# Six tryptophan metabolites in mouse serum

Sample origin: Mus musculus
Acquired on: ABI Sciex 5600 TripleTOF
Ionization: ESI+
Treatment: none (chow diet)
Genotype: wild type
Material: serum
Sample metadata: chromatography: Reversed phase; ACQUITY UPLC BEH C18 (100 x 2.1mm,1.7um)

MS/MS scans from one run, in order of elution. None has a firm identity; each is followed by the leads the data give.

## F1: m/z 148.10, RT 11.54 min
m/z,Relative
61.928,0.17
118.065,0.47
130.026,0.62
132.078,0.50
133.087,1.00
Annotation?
Reads as inorganic or metal-containing ion. A better scan would help confirm this. (p = 0.78)

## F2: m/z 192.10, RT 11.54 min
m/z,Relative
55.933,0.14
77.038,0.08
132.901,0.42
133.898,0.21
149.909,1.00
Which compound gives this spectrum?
Reads as inorganic or metal-containing ion. A better scan would help confirm this. (p = 0.78)

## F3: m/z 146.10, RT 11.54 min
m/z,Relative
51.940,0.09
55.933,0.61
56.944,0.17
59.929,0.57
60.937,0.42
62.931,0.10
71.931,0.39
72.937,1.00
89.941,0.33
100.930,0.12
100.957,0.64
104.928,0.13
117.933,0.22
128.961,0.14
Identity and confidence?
Reads as inorganic or metal-containing ion. (p = 0.80)

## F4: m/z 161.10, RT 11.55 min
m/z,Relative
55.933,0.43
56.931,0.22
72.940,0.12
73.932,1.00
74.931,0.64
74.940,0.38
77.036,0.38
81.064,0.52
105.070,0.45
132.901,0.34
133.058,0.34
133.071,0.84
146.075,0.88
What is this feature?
Reads as inorganic or metal-containing ion. A better scan would help confirm this. (p = 0.78)

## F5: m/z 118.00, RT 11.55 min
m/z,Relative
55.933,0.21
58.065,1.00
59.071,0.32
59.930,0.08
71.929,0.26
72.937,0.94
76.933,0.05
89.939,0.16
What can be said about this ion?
Reads as inorganic or metal-containing ion. (p = 0.80)

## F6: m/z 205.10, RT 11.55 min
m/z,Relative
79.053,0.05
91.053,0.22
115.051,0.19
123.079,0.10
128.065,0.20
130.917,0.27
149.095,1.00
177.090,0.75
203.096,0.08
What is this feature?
Reads as inorganic or metal-containing ion. A better scan would help confirm this. (p = 0.78)

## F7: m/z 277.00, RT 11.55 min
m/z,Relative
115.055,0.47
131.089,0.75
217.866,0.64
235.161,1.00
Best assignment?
Reads as inorganic or metal-containing ion. A better scan would help confirm this. (p = 0.78)

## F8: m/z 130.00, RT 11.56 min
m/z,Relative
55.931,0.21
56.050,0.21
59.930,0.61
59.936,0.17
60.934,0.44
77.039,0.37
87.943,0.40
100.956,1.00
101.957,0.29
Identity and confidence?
Reads as inorganic or metal-containing ion. (p = 0.80)
